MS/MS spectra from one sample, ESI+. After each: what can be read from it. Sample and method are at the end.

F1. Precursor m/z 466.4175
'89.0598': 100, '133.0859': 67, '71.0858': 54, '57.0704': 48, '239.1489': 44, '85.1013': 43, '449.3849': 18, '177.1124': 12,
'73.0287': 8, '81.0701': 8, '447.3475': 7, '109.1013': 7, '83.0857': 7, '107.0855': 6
Fragments with one fitting formula: 109.1013 C8H13+, 107.0855 C8H11+, 89.0598 C4H9O2+, 85.1013 C6H13+, 83.0857 C6H11+, 81.0701 C6H9+, 73.0287 C3H5O2+, 71.0858 C5H11+, 57.0704 C4H9+. Often a marker: 89.0598 (polyethylene glycol unit); isomers are possible. RT 5.0 min.

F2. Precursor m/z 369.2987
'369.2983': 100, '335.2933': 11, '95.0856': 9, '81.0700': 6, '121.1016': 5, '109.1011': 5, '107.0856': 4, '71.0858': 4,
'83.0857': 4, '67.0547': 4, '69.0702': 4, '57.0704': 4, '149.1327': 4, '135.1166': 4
Tentative composition C22H41O4+. A better scan would help confirm this. Confidence 0.72. RT 5.0 min.
Annotated peaks: 57.0704: C4H9+; 67.0547: C5H7+; 69.0702: C5H9+; 71.0858: C5H11+; 81.0700: C6H9+; 83.0857: C6H11+; 95.0856: C7H11+; 107.0856: C8H11+; 109.1011: C8H13+; 135.1166: C10H15+; 149.1327: C11H17+; 369.2983: precursor

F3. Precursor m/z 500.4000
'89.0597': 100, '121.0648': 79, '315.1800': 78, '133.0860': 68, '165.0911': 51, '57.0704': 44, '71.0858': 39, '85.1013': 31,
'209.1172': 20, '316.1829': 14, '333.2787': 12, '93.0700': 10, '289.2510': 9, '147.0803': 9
Fragments with one fitting formula: 93.0700 C7H9+, 89.0597 C4H9O2+, 85.1013 C6H13+, 71.0858 C5H11+, 57.0704 C4H9+. Often a marker: 89.0597 (polyethylene glycol unit); isomers are possible. RT 5.0 min.

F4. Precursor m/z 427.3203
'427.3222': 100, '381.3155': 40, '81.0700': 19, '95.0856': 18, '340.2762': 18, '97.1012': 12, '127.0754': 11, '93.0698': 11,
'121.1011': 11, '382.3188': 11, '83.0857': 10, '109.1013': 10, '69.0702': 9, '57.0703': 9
Tentative composition C28H43O3+. A better scan would help confirm this. Confidence 0.85. RT 5.0 min.
Annotated peaks: 57.0703: C4H9+; 69.0702: C5H9+; 81.0700: C6H9+; 83.0857: C6H11+; 93.0698: C7H9+; 95.0856: C7H11+; 97.1012: C7H13+; 109.1013: C8H13+; 127.0754: C7H11O2+; 340.2762: C24H36O+•; 381.3155: C27H41O+; 427.3222: precursor

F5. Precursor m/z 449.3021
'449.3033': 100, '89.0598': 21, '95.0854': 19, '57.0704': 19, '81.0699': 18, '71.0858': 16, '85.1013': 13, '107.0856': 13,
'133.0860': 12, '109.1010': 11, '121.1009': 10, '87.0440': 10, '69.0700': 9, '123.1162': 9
Tentative composition C28H42NaO3+. A better scan would help confirm this. Confidence 0.72. RT 5.0 min.
Annotated peaks: 57.0704: C4H9+; 69.0700: C5H9+; 71.0858: C5H11+; 81.0699: C6H9+; 85.1013: C6H13+; 87.0440: C4H7O2+; 95.0854: C7H11+; 107.0856: C8H11+; 109.1010: C8H13+; 123.1162: C9H15+; 449.3033: precursor

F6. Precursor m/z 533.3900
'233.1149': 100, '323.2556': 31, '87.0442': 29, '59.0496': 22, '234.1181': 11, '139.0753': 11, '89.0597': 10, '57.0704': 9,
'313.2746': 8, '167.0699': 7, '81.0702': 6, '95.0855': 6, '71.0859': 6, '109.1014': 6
Fragments with one fitting formula: 109.1014 C8H13+, 95.0855 C7H11+, 89.0597 C4H9O2+, 87.0442 C4H7O2+, 81.0702 C6H9+, 71.0859 C5H11+, 59.0496 C3H7O+, 57.0704 C4H9+. RT 5.0 min.

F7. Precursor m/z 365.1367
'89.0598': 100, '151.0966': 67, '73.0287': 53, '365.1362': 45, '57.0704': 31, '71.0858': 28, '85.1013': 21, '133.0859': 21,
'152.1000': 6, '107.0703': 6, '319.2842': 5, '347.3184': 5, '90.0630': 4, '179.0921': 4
Tentative composition C20H22NaO5+. Another ion of the same compound would help confirm this. Confidence 0.59. RT 5.0 min.
Annotated peaks: 57.0704: C4H9+; 71.0858: C5H11+; 73.0287: C3H5O2+; 85.1013: C6H13+; 107.0703: C4H11O3+; 151.0966: C6H15O4+; 365.1362: precursor

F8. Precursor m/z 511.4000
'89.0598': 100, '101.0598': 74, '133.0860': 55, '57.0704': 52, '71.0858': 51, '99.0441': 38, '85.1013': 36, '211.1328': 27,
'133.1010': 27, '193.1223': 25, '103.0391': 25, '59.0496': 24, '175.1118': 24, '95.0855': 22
Formula candidates: C30H55O6+, score 0.86. If right, neutral C30H54O6, [M+H]+. If C30H55O6+: fragments: 211.1328 C12H19O3+, 193.1223 C12H17O2+, 175.1118 C12H15O+, 103.0391 C4H7O3+, 101.0598 C5H9O2+, 99.0441 C5H7O2+, 95.0855 C7H11+, 85.1013 C6H13+, 71.0858 C5H11+, 59.0496 C3H7O+, 57.0704 C4H9+. RT 5.0 min.

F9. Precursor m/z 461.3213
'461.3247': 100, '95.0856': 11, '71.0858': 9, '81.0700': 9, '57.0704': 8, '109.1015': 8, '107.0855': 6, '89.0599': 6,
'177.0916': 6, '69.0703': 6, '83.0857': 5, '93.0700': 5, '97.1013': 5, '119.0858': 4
Formula candidates: C23H45N2O7+, score 0.37. Fragments with one fitting formula: 119.0858 C9H11+, 109.1015 C8H13+, 107.0855 C8H11+, 97.1013 C7H13+, 95.0856 C7H11+, 93.0700 C7H9+, 89.0599 C4H9O2+, 83.0857 C6H11+, 81.0700 C6H9+, 71.0858 C5H11+, 69.0703 C5H9+, 57.0704 C4H9+. Often a marker: 89.0599 (polyethylene glycol unit); isomers are possible. RT 5.0 min.

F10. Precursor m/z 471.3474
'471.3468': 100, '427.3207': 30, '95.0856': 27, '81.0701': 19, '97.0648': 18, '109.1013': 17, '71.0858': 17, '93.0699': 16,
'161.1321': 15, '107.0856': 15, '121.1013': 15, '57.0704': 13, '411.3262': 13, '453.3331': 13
Ion C30H47O4+, likely [M+H]+ of C30H46O4; structure open. Likely class: Prenol lipids. A better scan would help confirm this. Confidence 0.79. RT 5.0 min.
Annotated peaks: 57.0704: C4H9+; 71.0858: C5H11+; 81.0701: C6H9+; 93.0699: C7H9+; 95.0856: C7H11+; 97.0648: C6H9O+; 107.0856: C8H11+; 109.1013: C8H13+; 161.1321: C12H17+; 411.3262: C28H43O2+; 427.3207: C28H43O3+; 471.3468: precursor

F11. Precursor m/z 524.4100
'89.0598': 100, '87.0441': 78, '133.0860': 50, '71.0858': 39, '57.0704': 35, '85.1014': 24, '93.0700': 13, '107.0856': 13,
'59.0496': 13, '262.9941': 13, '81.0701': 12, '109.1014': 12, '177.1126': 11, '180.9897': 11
Formula candidates: C27H59NO6P+, score 0.16. Fragments with one fitting formula: 109.1014 C8H13+, 107.0856 C8H11+, 93.0700 C7H9+, 89.0598 C4H9O2+, 87.0441 C4H7O2+, 85.1014 C6H13+, 81.0701 C6H9+, 71.0858 C5H11+, 59.0496 C3H7O+, 57.0704 C4H9+. Often a marker: 89.0598 (polyethylene glycol unit); isomers are possible. RT 5.0 min.

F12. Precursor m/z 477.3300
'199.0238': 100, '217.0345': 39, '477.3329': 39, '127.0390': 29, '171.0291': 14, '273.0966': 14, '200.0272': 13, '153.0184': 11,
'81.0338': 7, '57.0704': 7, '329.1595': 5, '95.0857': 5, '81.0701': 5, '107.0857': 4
Fragments with one fitting formula: 127.0390 C6H7O3+, 81.0338 C5H5O+, 57.0704 C4H9+. RT 5.0 min.

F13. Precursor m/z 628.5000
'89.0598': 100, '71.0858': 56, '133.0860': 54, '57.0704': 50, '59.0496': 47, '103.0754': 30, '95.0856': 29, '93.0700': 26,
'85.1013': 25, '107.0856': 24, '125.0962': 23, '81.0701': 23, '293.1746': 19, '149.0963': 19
Ion C32H70NO10+, likely [M+NH4]+ of C32H66O10; structure open. Confidence 0.84. RT 5.0 min.
Annotated peaks: 57.0704: C4H9+; 59.0496: C3H7O+; 71.0858: C5H11+; 81.0701: C6H9+; 85.1013: C6H13+; 89.0598: C4H9O2+; 93.0700: C7H9+; 95.0856: C7H11+; 103.0754: C5H11O2+; 107.0856: C8H11+; 293.1746: C17H25O4+
Chance of each structure for C32H66O10 [M+NH4]+: CCCCCCCCCCCCCCOCCOCCOCCOCCOCCOCCOCCOCCOCCO, p=30%; CCCCCCCCCCCCOCCCCOCCOCCOCCOCCOCCOCCOCCOCCO, p=5%; other, p=65%

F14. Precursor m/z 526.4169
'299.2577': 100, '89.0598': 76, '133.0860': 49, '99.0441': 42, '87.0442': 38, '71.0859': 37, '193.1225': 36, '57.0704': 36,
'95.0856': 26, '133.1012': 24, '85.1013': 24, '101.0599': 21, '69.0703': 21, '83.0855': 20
Fragments with one fitting formula: 101.0599 C5H9O2+, 99.0441 C5H7O2+, 95.0856 C7H11+, 89.0598 C4H9O2+, 87.0442 C4H7O2+, 85.1013 C6H13+, 83.0855 C6H11+, 71.0859 C5H11+, 69.0703 C5H9+, 57.0704 C4H9+. Often a marker: 89.0598 (polyethylene glycol unit); isomers are possible. RT 5.0 min.

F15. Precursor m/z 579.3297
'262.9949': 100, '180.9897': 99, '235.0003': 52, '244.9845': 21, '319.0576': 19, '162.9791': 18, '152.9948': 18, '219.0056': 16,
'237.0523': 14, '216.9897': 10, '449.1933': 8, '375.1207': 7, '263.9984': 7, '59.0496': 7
Ion C28H52O10P+, likely [M+H]+ of C28H51O10P; structure open. Confidence 0.86. RT 5.0 min.
Annotated peaks: 59.0496: C3H7O+; 152.9948: C3H6O5P+; 162.9791: C4H4O5P+; 180.9897: C4H6O6P+; 216.9897: C7H6O6P+; 219.0056: C7H8O6P+; 235.0003: C7H8O7P+; 237.0523: C8H14O6P+; 244.9845: C8H6O7P+; 262.9949: C8H8O8P+; 449.1933: C20H34O9P+
Chance of each structure for C28H51O10P [M+H]+: CCCCOC(=O)CC(C(=O)OCCCC)P(=O)(OCCCC)C(CC(=O)OCCCC)C(=O)OCCCC (in silico), p=18%; other, p=82%

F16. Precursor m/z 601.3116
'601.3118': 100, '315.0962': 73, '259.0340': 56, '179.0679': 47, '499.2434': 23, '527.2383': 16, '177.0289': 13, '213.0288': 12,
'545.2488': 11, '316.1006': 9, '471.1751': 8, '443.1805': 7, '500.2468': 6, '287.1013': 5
Ion C28H51NaO10P+, likely [M+Na]+ of C28H51O10P; structure open. Confidence 0.84. RT 5.0 min.
Annotated peaks: 177.0289: C4H11NaO4P+; 179.0679: C8H12NaO3+; 213.0288: C7H11NaO4P+; 259.0340: C8H13NaO6P+; 287.1013: C11H21NaO5P+; 315.0962: C12H21NaO6P+; 443.1805: C19H33NaO8P+; 471.1751: C20H33NaO9P+; 527.2383: C24H41NaO9P+; 545.2488: C24H43NaO10P+; 601.3118: precursor

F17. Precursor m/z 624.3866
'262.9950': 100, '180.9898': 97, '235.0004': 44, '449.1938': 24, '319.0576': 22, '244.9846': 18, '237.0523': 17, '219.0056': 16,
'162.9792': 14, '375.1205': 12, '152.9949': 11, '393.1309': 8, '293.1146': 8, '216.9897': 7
Tentative composition C30H59NO10P+. Confidence 0.67. RT 5.0 min.
Annotated peaks: 152.9949: C3H6O5P+; 162.9792: C4H4O5P+; 180.9898: C4H6O6P+; 216.9897: C7H6O6P+; 219.0056: C7H8O6P+; 235.0004: C7H8O7P+; 237.0523: C8H14O6P+; 244.9846: C8H6O7P+; 262.9950: C8H8O8P+; 293.1146: C12H22O6P+; 319.0576: C12H16O8P+

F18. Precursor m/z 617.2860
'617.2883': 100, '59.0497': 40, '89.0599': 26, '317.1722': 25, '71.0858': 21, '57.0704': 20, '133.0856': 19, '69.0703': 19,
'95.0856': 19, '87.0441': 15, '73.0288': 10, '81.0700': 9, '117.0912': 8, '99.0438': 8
Tentative composition C28H51KO10P+. Another ion of the same compound would help confirm this. Confidence 0.58. RT 5.1 min.
Annotated peaks: 57.0704: C4H9+; 59.0497: C3H7O+; 69.0703: C5H9+; 71.0858: C5H11+; 73.0288: C3H5O2+; 81.0700: C6H9+; 87.0441: C4H7O2+; 89.0599: C4H9O2+; 95.0856: C7H11+; 99.0438: C5H7O2+; 117.0912: C6H13O2+; 617.2883: precursor

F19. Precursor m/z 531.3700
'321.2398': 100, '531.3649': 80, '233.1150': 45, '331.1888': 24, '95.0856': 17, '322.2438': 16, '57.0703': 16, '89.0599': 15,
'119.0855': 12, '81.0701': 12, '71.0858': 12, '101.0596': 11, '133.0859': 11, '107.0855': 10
Fragments with one fitting formula: 119.0855 C9H11+, 107.0855 C8H11+, 95.0856 C7H11+, 89.0599 C4H9O2+, 81.0701 C6H9+, 71.0858 C5H11+, 57.0703 C4H9+. Often a marker: 89.0599 (polyethylene glycol unit); isomers are possible. RT 5.1 min.

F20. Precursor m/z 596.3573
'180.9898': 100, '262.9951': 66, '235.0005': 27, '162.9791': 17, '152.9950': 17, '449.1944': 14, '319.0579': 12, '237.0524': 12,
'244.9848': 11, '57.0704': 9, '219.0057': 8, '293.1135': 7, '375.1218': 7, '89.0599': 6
Ion C28H55NO10P+, likely [M+NH4]+ of C28H51O10P; structure open. Confidence 0.79. RT 5.1 min.
Annotated peaks: 57.0704: C4H9+; 89.0599: C4H9O2+; 152.9950: C3H6O5P+; 162.9791: C4H4O5P+; 180.9898: C4H6O6P+; 219.0057: C7H8O6P+; 235.0005: C7H8O7P+; 237.0524: C8H14O6P+; 244.9848: C8H6O7P+; 262.9951: C8H8O8P+; 293.1135: C12H22O6P+; 319.0579: C12H16O8P+
Chance of each structure for C28H51O10P [M+NH4]+: CCCCOC(=O)CC(C(=O)OCCCC)P(=O)(OCCCC)C(CC(=O)OCCCC)C(=O)OCCCC (in silico), p=16%; other, p=84%

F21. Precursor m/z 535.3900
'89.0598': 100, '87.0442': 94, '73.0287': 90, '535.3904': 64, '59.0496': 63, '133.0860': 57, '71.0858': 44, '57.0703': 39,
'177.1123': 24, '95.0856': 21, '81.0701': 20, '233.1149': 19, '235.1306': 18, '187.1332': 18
Fragments with one fitting formula: 95.0856 C7H11+, 89.0598 C4H9O2+, 87.0442 C4H7O2+, 81.0701 C6H9+, 73.0287 C3H5O2+, 71.0858 C5H11+, 59.0496 C3H7O+, 57.0703 C4H9+. Often a marker: 89.0598 (polyethylene glycol unit); isomers are possible. RT 5.1 min.

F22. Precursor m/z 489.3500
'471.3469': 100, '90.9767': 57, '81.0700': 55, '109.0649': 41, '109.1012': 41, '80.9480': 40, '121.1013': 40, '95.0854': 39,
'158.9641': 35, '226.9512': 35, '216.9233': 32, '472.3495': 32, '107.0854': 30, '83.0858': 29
Fragments with one fitting formula: 109.1012 C8H13+, 109.0649 C7H9O+, 107.0854 C8H11+, 95.0854 C7H11+, 83.0858 C6H11+, 81.0700 C6H9+. RT 5.1 min.

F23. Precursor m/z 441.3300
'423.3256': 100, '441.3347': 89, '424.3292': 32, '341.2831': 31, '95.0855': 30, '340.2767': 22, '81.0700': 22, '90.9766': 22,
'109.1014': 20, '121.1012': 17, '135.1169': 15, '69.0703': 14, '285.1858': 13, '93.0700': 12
Fragments with one fitting formula: 135.1169 C10H15+, 109.1014 C8H13+, 95.0855 C7H11+, 93.0700 C7H9+, 81.0700 C6H9+, 69.0703 C5H9+. RT 5.1 min.

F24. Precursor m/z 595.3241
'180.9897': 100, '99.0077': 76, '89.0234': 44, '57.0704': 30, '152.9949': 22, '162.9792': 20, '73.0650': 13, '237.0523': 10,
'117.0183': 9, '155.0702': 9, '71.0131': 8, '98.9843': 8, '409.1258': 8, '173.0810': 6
Tentative composition C28H52O11P+. Confidence 0.65. RT 5.1 min.
Annotated peaks: 57.0704: C4H9+; 71.0131: C3H3O2+; 73.0650: C4H9O+; 89.0234: C3H5O3+; 98.9843: H4O4P+; 99.0077: C4H3O3+; 117.0183: C4H5O4+; 152.9949: C3H6O5P+; 155.0702: C8H11O3+; 162.9792: C4H4O5P+; 173.0810: C8H13O4+; 180.9897: C4H6O6P+; 237.0523: C8H14O6P+; 409.1258: C16H26O10P+

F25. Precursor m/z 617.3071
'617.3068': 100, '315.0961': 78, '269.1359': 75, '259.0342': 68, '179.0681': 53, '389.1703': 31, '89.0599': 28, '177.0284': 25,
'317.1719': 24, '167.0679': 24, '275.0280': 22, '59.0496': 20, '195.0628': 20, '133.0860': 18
Fragments with one fitting formula: 89.0599 C4H9O2+, 59.0496 C3H7O+. Often a marker: 89.0599 (polyethylene glycol unit); isomers are possible. RT 5.1 min.

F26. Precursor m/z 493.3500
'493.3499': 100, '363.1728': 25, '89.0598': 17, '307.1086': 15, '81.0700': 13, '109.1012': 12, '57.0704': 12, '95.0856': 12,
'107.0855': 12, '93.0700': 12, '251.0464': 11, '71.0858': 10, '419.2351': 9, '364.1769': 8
Tentative composition C27H50NaO6+. The call may need more than this one scan. Confidence 0.60. RT 5.1 min.
Annotated peaks: 57.0704: C4H9+; 71.0858: C5H11+; 81.0700: C6H9+; 93.0700: C7H9+; 95.0856: C7H11+; 107.0855: C8H11+; 109.1012: C8H13+; 493.3499: precursor

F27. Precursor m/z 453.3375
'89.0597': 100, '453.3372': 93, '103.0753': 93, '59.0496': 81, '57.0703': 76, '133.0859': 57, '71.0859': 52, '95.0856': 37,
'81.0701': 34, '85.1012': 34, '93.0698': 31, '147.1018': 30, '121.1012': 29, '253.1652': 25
Tentative composition C30H45O3+. A better scan would help confirm this. Confidence 0.78. RT 5.1 min.
Annotated peaks: 57.0703: C4H9+; 59.0496: C3H7O+; 71.0859: C5H11+; 81.0701: C6H9+; 85.1012: C6H13+; 93.0698: C7H9+; 95.0856: C7H11+; 103.0753: C5H11O2+; 147.1018: C7H15O3+; 453.3372: precursor

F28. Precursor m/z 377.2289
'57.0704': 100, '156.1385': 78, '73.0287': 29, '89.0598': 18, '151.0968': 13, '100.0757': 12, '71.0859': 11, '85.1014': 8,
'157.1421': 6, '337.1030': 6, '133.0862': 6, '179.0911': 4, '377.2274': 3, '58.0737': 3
Formula candidates: C17H33N2O7+, score 0.12. Fragments with one fitting formula: 156.1385 C9H18NO+, 89.0598 C4H9O2+, 85.1014 C6H13+, 73.0287 C3H5O2+, 71.0859 C5H11+, 57.0704 C4H9+. Often a marker: 89.0598 (polyethylene glycol unit); isomers are possible. RT 5.1 min.

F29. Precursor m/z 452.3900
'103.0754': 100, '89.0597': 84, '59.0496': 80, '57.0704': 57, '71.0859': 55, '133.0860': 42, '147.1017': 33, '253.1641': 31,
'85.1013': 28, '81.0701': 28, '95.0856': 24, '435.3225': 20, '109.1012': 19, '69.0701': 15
Fragments with one fitting formula: 147.1017 C7H15O3+, 109.1012 C8H13+, 103.0754 C5H11O2+, 95.0856 C7H11+, 89.0597 C4H9O2+, 85.1013 C6H13+, 81.0701 C6H9+, 71.0859 C5H11+, 69.0701 C5H9+, 59.0496 C3H7O+, 57.0704 C4H9+. Often a marker: 89.0597 (polyethylene glycol unit); isomers are possible. RT 5.1 min.

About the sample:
Sample origin: Homo sapiens
Acquired on: Q Exactive
Method: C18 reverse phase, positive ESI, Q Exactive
Extract: ethanol-water (9:1)
Material: oral cavity swab
Time: day 7
